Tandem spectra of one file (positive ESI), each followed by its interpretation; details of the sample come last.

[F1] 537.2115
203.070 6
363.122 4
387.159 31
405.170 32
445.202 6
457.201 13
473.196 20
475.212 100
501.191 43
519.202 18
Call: Ion formula probably C30H33O9+. Retention time: 13.4 min.
Fragment ions: 203.070 = C12H11O3+; 387.159 = C25H23O4+ (loss of C5H10O5); 405.170 = C25H25O5+ (loss of C5H8O4); 445.202 = C28H29O5+ (loss of C2H4O4); 473.196 = C29H29O6+ (loss of CH2O2 + H2O); 475.212 = C29H31O6+ (loss of CH2O3); 501.191 = C30H29O7+ (loss of 2 H2O); 519.202 = C30H31O8+ (loss of H2O)

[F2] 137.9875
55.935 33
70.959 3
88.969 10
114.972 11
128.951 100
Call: Likely inorganic or metal-containing ion. Retention time: 13.4 min.

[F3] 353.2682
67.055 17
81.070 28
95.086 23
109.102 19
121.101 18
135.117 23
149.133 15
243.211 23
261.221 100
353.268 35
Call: Composition C21H37O4+; not identified further. Class: Fatty Acyls. Retention time: 13.3 min.
Fragment ions: 67.055 = C5H7+; 81.070 = C6H9+; 95.086 = C7H11+; 109.102 = C8H13+; 121.101 = C9H13+; 135.117 = C10H15+; 149.133 = C11H17+; 243.211 = C18H27+ (loss of C3H10O4); 353.268 = C21H37O4+ precursor

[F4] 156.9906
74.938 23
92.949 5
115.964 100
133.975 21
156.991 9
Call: Likely inorganic or metal-containing ion. Retention time: 13.4 min.

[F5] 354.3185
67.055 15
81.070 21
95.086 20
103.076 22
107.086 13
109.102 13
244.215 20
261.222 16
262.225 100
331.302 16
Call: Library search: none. No formula scored well. Small ions: 109.102 C8H13+, 107.086 C8H11+, 103.076 C5H11O2+, 95.086 C7H11+, 81.070 C6H9+, 67.055 C5H7+. Retention time: 13.4 min.

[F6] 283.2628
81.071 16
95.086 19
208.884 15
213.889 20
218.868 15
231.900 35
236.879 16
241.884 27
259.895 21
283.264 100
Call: Ion formula probably C18H35O2+. Retention time: 13.4 min.

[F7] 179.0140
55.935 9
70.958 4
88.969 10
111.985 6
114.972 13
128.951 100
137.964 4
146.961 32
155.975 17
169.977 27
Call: Likely inorganic or metal-containing ion. Retention time: 13.4 min.

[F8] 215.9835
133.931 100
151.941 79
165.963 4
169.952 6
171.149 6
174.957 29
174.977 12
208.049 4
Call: Likely inorganic or metal-containing ion. Retention time: 13.5 min.

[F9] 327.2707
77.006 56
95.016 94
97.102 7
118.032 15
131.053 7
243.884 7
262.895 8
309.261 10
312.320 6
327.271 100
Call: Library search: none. No formula scored well. Losses from the precursor: H2O to 309.261. Small ions: 97.102 C7H13+. Retention time: 13.5 min.

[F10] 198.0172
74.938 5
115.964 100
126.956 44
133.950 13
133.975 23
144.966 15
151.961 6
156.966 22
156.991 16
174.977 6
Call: Likely inorganic or metal-containing ion. Retention time: 13.4 min.

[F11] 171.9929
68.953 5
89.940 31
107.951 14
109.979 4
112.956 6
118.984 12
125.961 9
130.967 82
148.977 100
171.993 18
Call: Likely inorganic or metal-containing ion. Retention time: 13.4 min.

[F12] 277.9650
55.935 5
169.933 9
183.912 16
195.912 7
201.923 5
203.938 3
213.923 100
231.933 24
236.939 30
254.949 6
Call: Likely inorganic or metal-containing ion. Retention time: 13.4 min.

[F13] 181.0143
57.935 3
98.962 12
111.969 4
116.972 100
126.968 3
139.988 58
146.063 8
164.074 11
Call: Likely inorganic or metal-containing ion. Retention time: 13.4 min.

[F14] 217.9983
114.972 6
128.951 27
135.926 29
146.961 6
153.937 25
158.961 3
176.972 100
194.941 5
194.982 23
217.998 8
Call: Likely inorganic or metal-containing ion. Retention time: 13.5 min.

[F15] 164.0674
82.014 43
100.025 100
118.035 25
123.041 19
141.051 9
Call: Reads as magnesium adduct ion (MgC6H10N3O+). Retention time: 13.3 min.

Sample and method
Source: Gossypium
Instrument: Q Exactive
Preparation in this study: C18 reversed-phase UPLC on a Thermo Q Exactive, positive polarity, data-dependent MS/MS.
Method: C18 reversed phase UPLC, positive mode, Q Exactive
Material: cotton leaves
Study: Massive Cotton pos gutcontent faeces
Repository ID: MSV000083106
